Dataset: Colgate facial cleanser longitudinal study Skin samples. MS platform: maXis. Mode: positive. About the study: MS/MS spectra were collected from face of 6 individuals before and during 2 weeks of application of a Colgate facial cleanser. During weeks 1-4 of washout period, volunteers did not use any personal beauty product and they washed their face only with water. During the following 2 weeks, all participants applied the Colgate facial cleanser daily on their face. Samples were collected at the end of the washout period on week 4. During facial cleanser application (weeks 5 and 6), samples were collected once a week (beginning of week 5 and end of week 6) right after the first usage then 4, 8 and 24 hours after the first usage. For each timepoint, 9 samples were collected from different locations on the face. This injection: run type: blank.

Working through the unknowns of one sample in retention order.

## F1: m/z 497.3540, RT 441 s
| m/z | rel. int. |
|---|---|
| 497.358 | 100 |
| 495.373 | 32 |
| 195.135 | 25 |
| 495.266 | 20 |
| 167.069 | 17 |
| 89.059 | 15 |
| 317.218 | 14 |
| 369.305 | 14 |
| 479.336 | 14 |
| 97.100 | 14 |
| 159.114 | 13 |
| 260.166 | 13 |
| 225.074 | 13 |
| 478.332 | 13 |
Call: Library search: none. Formula: undetermined. Low-mass fragments fit 97.100 C7H13+, 89.059 C4H9O2+. Commonly read as 89.059 (polyethylene glycol unit), though other structures fit.

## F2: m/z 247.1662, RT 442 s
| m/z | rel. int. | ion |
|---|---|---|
| 247.167 | 100 | precursor |
| 124.086 | 56 | C6H10N3+ |
| 165.116 | 15 |  |
| 206.138 | 5 | C10H16N5+ loss of C2H3N |
| 231.149 | 5 |  |
Call: Best ion formula, uncertain: C12H19N6+. Estimated probability 0.73.

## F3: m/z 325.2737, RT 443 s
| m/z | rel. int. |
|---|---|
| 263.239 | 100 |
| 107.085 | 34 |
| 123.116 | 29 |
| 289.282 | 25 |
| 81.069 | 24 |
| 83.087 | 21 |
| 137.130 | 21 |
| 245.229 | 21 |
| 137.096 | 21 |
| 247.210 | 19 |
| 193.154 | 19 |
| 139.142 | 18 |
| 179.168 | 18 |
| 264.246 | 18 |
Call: Composition C20H37O3+; not identified further.

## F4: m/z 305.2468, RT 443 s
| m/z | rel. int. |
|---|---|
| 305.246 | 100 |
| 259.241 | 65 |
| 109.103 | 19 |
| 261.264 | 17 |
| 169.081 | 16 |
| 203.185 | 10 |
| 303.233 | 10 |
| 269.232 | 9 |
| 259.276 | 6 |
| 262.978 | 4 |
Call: Composition C20H33O2+; not identified further.

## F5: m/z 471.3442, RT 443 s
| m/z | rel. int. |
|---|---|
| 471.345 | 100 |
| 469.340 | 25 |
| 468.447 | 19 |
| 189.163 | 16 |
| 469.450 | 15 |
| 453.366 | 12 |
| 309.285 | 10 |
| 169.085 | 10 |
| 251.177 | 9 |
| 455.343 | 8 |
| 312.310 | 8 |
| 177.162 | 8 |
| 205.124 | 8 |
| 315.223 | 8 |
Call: Composition C30H47O4+; not identified further. A better scan would help confirm this.

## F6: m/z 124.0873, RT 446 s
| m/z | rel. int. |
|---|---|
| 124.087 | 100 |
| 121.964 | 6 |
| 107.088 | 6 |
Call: Best ion formula, uncertain: C6H10N3+. A better scan would help confirm this.

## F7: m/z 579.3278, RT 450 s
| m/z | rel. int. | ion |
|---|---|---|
| 262.994 | 100 | C8H8O8P+ |
| 579.328 | 54 | precursor |
| 180.990 | 29 | C4H6O6P+ |
| 449.193 | 27 | C20H34O9P+ |
| 235.003 | 27 |  |
| 505.257 | 20 | C24H42O9P+ loss of C4H10O |
| 244.988 | 19 |  |
| 216.992 | 19 |  |
| 319.057 | 12 |  |
| 237.054 | 12 | C15H9O3+ |
| 264.000 | 10 |  |
| 293.112 | 10 |  |
| 523.259 | 10 |  |
| 188.994 | 10 | C6H6O5P+ |
Call: Best ion formula, uncertain: C28H52O10P+. Estimated probability 0.67.

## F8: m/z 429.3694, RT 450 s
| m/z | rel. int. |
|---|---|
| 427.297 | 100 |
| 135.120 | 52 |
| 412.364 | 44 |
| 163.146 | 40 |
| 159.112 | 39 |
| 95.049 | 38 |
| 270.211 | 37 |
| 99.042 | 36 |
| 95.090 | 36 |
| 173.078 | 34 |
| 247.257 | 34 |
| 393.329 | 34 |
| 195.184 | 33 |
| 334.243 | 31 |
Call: Best ion formula, uncertain: C29H49O2+. A better scan would help confirm this. Some main peaks are unassigned, so the spectrum may be mixed.
